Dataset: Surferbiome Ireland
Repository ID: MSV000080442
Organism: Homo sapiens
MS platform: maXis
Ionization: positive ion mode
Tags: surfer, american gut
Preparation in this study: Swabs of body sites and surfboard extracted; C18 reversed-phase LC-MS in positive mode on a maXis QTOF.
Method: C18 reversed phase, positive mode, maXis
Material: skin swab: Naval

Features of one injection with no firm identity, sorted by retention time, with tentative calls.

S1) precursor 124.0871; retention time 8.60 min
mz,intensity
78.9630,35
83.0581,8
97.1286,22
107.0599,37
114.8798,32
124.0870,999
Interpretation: Ion C6H10N3+, likely [M+H]+ of C6H9N3; structure open.

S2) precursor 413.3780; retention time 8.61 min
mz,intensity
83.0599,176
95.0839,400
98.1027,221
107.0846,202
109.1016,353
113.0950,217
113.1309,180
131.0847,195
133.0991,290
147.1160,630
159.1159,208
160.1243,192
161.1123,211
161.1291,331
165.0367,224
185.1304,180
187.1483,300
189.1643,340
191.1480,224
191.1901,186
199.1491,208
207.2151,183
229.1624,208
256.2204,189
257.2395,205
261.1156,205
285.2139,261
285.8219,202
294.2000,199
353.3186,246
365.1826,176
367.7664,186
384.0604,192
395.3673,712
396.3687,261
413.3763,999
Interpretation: The ion is C29H49O+.

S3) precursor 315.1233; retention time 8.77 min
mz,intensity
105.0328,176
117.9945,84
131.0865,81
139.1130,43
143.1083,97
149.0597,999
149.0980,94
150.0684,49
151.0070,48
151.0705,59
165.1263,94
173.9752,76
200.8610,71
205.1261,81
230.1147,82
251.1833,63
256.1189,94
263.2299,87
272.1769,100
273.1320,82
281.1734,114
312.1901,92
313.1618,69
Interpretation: Ion C18H19O5+, likely [M+H]+ of C18H18O5; structure open.
Peak formulas, by exact mass: 149.0597 = C9H9O2+; 131.0865 = C10H11+; 105.0328 = C7H5O+
Chance of each structure for C18H18O5 [M+H]+: Diethylene glycol dibenzoate, O=C(OCCOCCOC(=O)c1ccccc1)c1ccccc1: 0.43; none of these: 0.57

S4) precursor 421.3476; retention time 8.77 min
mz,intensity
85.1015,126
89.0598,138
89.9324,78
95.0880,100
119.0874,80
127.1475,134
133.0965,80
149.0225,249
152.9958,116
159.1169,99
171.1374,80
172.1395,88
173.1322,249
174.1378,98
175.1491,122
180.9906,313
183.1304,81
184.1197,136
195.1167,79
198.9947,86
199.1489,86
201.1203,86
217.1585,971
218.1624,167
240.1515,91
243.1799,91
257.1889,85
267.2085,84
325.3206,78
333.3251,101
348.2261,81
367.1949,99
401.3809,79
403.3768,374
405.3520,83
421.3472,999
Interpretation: Tentative composition C30H45O+.

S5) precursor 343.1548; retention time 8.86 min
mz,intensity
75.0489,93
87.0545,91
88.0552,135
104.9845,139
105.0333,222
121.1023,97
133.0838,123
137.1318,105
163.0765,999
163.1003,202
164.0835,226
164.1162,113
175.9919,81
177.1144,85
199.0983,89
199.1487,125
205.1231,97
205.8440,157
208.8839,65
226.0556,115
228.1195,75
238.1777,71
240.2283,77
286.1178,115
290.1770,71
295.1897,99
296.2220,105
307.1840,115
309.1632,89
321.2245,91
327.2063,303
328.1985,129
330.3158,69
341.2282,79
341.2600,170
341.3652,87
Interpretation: The ion is C20H23O5+.

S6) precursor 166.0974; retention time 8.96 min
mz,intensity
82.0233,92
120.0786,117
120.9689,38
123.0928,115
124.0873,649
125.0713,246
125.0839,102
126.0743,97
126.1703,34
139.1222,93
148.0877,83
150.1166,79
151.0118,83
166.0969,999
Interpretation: Tentative composition C8H12N3O+. Class: Organonitrogen compounds. This scan alone may not settle the call.
Peak formulas, by exact mass: 166.0969 = precursor; 148.0877 = C8H10N3+ loss of H2O; 125.0713 = C6H9N2O+ loss of C2H3N; 124.0873 = C6H10N3+ loss of C2H2O

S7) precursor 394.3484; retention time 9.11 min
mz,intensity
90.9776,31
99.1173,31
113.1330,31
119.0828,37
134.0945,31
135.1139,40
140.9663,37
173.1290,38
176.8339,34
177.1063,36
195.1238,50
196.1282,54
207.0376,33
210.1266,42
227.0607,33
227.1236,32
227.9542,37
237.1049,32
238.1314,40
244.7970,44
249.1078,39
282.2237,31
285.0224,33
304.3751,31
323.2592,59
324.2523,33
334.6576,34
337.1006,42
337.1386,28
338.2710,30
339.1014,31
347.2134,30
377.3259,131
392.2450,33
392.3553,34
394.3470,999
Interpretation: Tentative composition C28H44N+. The call may need more than this one scan.

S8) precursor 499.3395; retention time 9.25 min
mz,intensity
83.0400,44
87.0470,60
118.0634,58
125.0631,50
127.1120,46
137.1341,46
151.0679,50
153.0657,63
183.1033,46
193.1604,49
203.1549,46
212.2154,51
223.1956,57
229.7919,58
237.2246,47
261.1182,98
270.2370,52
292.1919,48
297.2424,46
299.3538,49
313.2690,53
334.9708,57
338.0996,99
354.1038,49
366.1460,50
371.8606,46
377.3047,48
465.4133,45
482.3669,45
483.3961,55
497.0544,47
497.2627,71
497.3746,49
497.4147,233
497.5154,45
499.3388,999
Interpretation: Tentative composition C29H48NaO5+. Another ion of the same compound would help confirm this.
